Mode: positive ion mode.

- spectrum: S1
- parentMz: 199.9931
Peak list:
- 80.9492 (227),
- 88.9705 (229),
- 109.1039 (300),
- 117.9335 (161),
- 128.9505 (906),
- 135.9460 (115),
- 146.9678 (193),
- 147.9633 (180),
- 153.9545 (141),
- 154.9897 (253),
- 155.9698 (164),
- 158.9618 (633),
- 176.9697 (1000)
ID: Likely inorganic or metal-containing ion. This scan alone may not settle the call. Eluted at 211 s.

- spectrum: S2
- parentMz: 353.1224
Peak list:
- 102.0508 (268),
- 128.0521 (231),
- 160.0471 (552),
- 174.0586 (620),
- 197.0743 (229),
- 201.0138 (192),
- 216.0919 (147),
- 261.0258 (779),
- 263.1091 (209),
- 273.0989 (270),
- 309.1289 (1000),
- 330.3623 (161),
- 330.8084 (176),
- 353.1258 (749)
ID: Precursor loses CO2 to 309.1289. No formula scored well. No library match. Eluted at 213 s.

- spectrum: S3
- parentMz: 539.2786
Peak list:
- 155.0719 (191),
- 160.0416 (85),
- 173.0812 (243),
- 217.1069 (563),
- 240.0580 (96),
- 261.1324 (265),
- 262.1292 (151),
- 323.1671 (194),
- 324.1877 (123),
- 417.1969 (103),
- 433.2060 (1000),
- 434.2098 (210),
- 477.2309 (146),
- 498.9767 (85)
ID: Best ion formula, uncertain: C24H43O13+. This scan alone may not settle the call. Eluted at 216 s.
Peak assignments: 477.2309 C22H37O11+ loss of C2H6O2 | 433.2060 C20H33O10+ loss of C4H10O3 | 417.1969 C16H33O12+ loss of C8H10O | 261.1324 C12H21O6+ | 217.1069 C10H17O5+ | 173.0812 C8H13O4+ | 155.0719 C8H11O3+

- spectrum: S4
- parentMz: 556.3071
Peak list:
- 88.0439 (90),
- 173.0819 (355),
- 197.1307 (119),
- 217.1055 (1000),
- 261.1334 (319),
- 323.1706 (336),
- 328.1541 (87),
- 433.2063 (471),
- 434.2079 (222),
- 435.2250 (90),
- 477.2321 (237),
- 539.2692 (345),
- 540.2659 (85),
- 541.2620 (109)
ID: Likely formula C24H42O13 ([M+NH4]+, ion C24H46NO13+). Class: Carboxylic acids and derivatives. This scan alone may not settle the call. Eluted at 216 s.
Ranked candidates for C24H42O13 [M+NH4]+: 0.11 O=C(CCCCC(=O)OCCOCCOC(=O)CCCCC(=O)OCCOCCO)OCCOCCO (in silico) | 0.89 not listed
Peak assignments: 540.2659 C23H42NO13+ loss of CH4 | 539.2692 C24H43O13+ loss of NH3 | 477.2321 C22H37O11+ loss of C2H9NO2 | 435.2250 C20H35O10+ loss of C4H11NO3 | 323.1706 C14H27O8+ | 261.1334 C12H21O6+ | 217.1055 C10H17O5+ | 173.0819 C8H13O4+

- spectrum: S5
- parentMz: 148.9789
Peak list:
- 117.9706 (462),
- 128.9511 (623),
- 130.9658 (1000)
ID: Likely inorganic or metal-containing ion. This scan alone may not settle the call. Eluted at 220 s.

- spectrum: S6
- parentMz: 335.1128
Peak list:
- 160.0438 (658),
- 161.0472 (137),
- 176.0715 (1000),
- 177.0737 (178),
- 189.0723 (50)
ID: [M+H]+ of C16H18N2O4S; a weak lead is Penicillin G, CC1(C)SC2C(NC(=O)Cc3ccccc3)C(=O)N2C1C(=O)O or something close to it. Eluted at 221 s.
Ranked candidates for C16H18N2O4S [M+H]+: 0.11 Penicillin G, CC1(C)SC2C(NC(=O)Cc3ccccc3)C(=O)N2C1C(=O)O | 0.89 not listed
Peak assignments: 176.0715 C10H10NO2+ loss of C6H9NO2S | 160.0438 C6H10NO2S+ loss of C10H9NO2

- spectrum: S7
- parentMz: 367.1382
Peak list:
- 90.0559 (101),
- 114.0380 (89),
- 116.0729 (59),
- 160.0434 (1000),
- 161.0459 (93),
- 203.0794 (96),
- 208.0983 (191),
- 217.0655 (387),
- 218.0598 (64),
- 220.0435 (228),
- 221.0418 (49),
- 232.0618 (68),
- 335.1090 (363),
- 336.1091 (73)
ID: [M+H]+ of C17H22N2O5S, probably COC(=O)C(NC(=O)Cc1ccccc1)C1NC(C(=O)O)C(C)(C)S1. Class: Carboxylic acids and derivatives. Eluted at 222 s.
Ranked candidates for C17H22N2O5S [M+H]+: 0.71 COC(=O)C(NC(=O)Cc1ccccc1)C1NC(C(=O)O)C(C)(C)S1 | 0.29 not listed
Peak assignments: 335.1090 C16H19N2O4S+ loss of CH4O | 232.0618 C12H10NO4+ loss of C5H13NOS | 221.0418 C15H9S+ loss of C2H14N2O5 | 220.0435 C11H10NO2S+ loss of C6H13NO3 | 218.0598 C15H8NO+ loss of C2H15NO4S | 208.0983 C11H14NO3+ (*C(NC(=O)Cc1ccccc1)C(=O)OC) | 160.0434 C6H10NO2S+ (*C1NC(C(=O)O)C(C)(C)S1) | 116.0729 C5H10NO2+ | 114.0380 C5H8NS+ | 90.0559 C3H8NO2+

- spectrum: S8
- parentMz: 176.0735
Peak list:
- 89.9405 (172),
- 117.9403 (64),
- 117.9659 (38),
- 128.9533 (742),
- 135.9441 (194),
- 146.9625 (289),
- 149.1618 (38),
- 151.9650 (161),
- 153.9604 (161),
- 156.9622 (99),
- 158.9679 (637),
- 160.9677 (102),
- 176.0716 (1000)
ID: Best ion formula, uncertain: C10H10NO2+. This scan alone may not settle the call. Some main peaks are unassigned, so the spectrum may be mixed. Eluted at 227 s.

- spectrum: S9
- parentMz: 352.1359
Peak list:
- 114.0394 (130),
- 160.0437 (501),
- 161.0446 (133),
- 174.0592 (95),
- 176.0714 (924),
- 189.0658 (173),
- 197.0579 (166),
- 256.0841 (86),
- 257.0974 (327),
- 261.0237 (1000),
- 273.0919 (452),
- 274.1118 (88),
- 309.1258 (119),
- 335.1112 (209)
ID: Composition C16H22N3O4S+; not identified further. Class: Peptidomimetics. This scan alone may not settle the call. Eluted at 227 s.
Peak assignments: 335.1112 C16H19N2O4S+ loss of NH3 | 309.1258 C15H21N2O3S+ loss of HNCO | 274.1118 C12H20NO4S+ loss of C4H2N2 | 273.0919 C11H17N2O4S+ loss of C5H5N | 257.0974 C11H17N2O3S+ loss of C5H5NO | 189.0658 C10H9N2O2+ loss of C6H13NO2S | 176.0714 C10H10NO2+ loss of C6H12N2O2S | 174.0592 C7H12NO2S+ loss of C9H10N2O2 | 160.0437 C6H10NO2S+ loss of C10H12N2O2 | 114.0394 C5H8NS+

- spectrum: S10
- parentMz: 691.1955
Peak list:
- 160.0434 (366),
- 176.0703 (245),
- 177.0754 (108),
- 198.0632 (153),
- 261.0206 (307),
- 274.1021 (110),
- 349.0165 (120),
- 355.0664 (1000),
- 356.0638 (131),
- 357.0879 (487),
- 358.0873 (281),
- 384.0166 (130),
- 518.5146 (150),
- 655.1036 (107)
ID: Best ion formula, uncertain: C32H36N4NaO8S2+. This scan alone may not settle the call. Eluted at 227 s.
Ranked candidates for C16H18N2O4S [2M+Na]+: 0.30 Penicillin G, CC1(C)SC2C(NC(=O)Cc3ccccc3)C(=O)N2C1C(=O)O | 0.70 not listed
Peak assignments: 160.0434 C6H10NO2S+

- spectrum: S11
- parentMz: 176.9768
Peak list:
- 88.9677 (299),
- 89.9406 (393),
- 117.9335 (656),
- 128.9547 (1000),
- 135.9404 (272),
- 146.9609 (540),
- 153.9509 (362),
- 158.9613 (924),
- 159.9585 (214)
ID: Likely inorganic or metal-containing ion. Eluted at 230 s.

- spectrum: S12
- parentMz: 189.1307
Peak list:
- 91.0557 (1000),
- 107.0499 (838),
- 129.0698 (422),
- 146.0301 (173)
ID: Best ion formula, uncertain: C13H17O+. Eluted at 232 s.
Ranked candidates for C13H16O [M+H]+: 0.42 Cyclohexylphenylketone, O=C(c1ccccc1)C1CCCCC1 | 0.58 not listed
Peak assignments: 129.0698 C10H9+ loss of C3H8O | 107.0499 C7H7O+ loss of C6H10 | 91.0557 C7H7+ loss of C6H10O

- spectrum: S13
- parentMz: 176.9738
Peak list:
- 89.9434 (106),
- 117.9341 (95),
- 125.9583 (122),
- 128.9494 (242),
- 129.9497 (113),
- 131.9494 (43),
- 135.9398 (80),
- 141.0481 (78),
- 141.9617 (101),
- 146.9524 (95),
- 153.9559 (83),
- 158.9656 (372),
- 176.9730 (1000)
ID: Likely inorganic or metal-containing ion. This scan alone may not settle the call. Eluted at 233 s.

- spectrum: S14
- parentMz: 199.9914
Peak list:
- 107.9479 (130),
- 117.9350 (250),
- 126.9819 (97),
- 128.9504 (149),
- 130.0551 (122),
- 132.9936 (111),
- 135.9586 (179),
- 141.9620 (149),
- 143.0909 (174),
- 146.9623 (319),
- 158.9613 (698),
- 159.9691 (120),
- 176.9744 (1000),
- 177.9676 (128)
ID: Likely inorganic or metal-containing ion. Eluted at 235 s.

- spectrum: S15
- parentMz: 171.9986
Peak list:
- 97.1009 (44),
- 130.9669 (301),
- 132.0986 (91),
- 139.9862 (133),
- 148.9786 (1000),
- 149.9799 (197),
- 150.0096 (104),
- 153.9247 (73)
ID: Likely inorganic or metal-containing ion. This scan alone may not settle the call. Eluted at 240 s.

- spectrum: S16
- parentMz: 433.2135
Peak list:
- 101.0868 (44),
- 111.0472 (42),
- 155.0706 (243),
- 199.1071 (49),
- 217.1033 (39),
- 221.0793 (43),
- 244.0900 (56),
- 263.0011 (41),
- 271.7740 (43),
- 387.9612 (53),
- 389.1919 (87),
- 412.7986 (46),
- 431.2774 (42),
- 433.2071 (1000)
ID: Best ion formula, uncertain: C20H33O10+. This scan alone may not settle the call. Eluted at 241 s.

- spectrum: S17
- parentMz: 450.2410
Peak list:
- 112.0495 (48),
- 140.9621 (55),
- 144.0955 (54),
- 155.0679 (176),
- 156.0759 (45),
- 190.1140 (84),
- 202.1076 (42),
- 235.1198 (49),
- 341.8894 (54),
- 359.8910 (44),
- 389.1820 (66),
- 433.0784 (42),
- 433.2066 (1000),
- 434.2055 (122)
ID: [M+NH4]+ of C20H32O10; best candidate, uncertain: 1,4,7,14,17,20-hexaoxacyclohexacosane-8,13,21,26-tetrone, O=C1CCCCC(=O)OCCOCCOC(=O)CCCCC(=O)OCCOCCO1. Class: Carboxylic acids and derivatives. This scan alone may not settle the call. Eluted at 241 s.
Ranked candidates for C20H32O10 [M+NH4]+: 0.66 1,4,7,14,17,20-hexaoxacyclohexacosane-8,13,21,26-tetrone, O=C1CCCCC(=O)OCCOCCOC(=O)CCCCC(=O)OCCOCCO1 | 0.34 not listed
Peak assignments: 434.2055 C19H32NO10+ loss of CH4 | 433.2066 C20H33O10+ loss of NH3 | 389.1820 C18H29O9+ loss of C2H7NO | 235.1198 C10H19O6+ | 202.1076 C9H16NO4+

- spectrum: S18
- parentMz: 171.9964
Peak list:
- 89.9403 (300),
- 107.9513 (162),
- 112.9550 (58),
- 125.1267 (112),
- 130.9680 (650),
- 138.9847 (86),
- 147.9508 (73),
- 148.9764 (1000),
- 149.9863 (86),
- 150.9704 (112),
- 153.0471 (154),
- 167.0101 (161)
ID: Likely inorganic or metal-containing ion. Eluted at 241 s.

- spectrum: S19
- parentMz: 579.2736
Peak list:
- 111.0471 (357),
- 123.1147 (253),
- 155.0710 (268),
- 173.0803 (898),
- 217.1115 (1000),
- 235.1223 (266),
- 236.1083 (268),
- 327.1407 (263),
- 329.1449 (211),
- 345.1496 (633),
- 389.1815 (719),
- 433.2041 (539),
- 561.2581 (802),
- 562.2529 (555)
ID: Best ion formula, uncertain: C26H43O14+. This scan alone may not settle the call. Some main peaks are unassigned, so the spectrum may be mixed. Eluted at 242 s.

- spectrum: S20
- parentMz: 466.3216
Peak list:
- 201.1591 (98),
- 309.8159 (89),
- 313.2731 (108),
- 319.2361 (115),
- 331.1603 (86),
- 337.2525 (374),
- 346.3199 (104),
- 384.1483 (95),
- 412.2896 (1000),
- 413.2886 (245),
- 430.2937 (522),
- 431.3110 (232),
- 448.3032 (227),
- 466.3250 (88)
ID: Likely formula C26H43NO6 ([M+H]+, ion C26H44NO6+). Class: Steroids and steroid derivatives. Eluted at 256 s.
Peak assignments: 448.3032 C26H42NO5+ loss of H2O | 430.2937 C26H40NO4+ loss of 2 H2O | 413.2886 C23H41O6+ loss of C3H3N | 412.2896 C26H38NO3+ loss of 3 H2O | 337.2525 C24H33O+ loss of C2H11NO5 | 313.2731 C19H37O3+ loss of C7H7NO3

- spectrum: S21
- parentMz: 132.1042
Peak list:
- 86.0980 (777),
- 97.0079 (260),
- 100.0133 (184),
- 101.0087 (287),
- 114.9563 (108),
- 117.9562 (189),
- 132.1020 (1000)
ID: Best ion formula, uncertain: C6H14NO2+. This scan alone may not settle the call. Eluted at 260 s.

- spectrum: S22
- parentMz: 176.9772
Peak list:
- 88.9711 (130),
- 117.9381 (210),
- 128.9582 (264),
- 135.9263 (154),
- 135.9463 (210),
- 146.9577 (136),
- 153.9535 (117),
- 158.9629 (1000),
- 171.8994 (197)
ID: Likely inorganic or metal-containing ion. This scan alone may not settle the call. Eluted at 265 s.

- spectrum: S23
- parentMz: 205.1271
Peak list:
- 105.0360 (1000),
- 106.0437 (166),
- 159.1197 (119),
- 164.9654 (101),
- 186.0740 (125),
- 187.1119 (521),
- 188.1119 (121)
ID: Best ion formula, uncertain: C10H21O2S+. This scan alone may not settle the call. Eluted at 270 s.
Peak assignments: 159.1197 C9H19S+ loss of CH2O2 | 105.0360 C4H9OS+ loss of C6H12O

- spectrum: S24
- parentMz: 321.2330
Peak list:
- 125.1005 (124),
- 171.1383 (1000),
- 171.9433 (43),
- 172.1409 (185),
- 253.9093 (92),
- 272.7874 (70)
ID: Likely formula C16H32O6 ([M+H]+, ion C16H33O6+). This scan alone may not settle the call. Eluted at 276 s.
Ranked candidates for C16H32O6 [M+H]+: 0.26 2-[2-[2-(2-hydroxyethoxy)ethoxy]ethoxy]ethyl octanoate, CCCCCCCC(=O)OCCOCCOCCOCCO | 0.74 not listed
Peak assignments: 171.1383 C10H19O2+ loss of C6H14O4

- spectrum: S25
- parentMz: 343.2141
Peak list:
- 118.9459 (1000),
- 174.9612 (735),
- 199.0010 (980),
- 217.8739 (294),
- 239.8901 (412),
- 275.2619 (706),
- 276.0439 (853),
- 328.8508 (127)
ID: Composition C16H32NaO6+; not identified further. This ion alone may not settle the call. Eluted at 276 s.

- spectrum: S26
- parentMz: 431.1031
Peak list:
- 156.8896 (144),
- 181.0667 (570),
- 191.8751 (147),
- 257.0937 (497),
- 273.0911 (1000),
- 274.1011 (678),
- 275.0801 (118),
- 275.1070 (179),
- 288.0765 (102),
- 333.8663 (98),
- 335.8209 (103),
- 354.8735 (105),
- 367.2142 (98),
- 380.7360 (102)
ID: [M+H]+ of C25H18O5S; best candidate, uncertain: O=C1C=CC(=C(c2ccc(O)cc2)c2ccccc2S(=O)(=O)Oc2ccccc2)C=C1. This scan alone may not settle the call. Eluted at 284 s.
Ranked candidates for C25H18O5S [M+H]+: 0.55 O=C1C=CC(=C(c2ccc(O)cc2)c2ccccc2S(=O)(=O)Oc2ccccc2)C=C1 | 0.45 not listed
Peak assignments: 273.0911 C19H13O2+ loss of C6H6O3S | 181.0667 C13H9O+

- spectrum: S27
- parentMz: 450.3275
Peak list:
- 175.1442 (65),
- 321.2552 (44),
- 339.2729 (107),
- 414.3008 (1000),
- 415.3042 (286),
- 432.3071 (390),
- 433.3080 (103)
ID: Likely formula C26H43NO5 ([M+H]+, ion C26H44NO5+). This scan alone may not settle the call. Eluted at 286 s.
Ranked candidates for C26H43NO5 [M+H]+: 0.19 glycodeoxycholic acid, CC(CCC(=O)NCC(=O)O)C1CCC2C3CCC4CC(O)CCC4(C)C3CC(O)C12C | 0.81 not listed
Peak assignments: 414.3008 C26H40NO3+ loss of 2 H2O | 339.2729 C24H35O+ loss of C2H9NO4

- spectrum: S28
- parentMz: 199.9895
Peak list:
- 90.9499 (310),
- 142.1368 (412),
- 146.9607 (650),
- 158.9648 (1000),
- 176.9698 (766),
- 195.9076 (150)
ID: Likely inorganic or metal-containing ion. This scan alone may not settle the call. Eluted at 308 s.

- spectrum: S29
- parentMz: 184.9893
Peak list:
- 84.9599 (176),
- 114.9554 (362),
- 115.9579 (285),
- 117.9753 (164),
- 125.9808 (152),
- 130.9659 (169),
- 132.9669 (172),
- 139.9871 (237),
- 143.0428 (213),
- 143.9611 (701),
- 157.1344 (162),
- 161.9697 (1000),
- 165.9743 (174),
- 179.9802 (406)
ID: Likely inorganic or metal-containing ion. This scan alone may not settle the call. Eluted at 309 s.

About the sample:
Source: Homo sapiens
MS platform: maXis
Preparation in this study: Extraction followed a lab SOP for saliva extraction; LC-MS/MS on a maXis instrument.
Study design: Cultures of human cells and their media were analysed by LC-MS on a maXis instrument.
Method: maXis
Material: cell culture
Data set: Human cell cultures
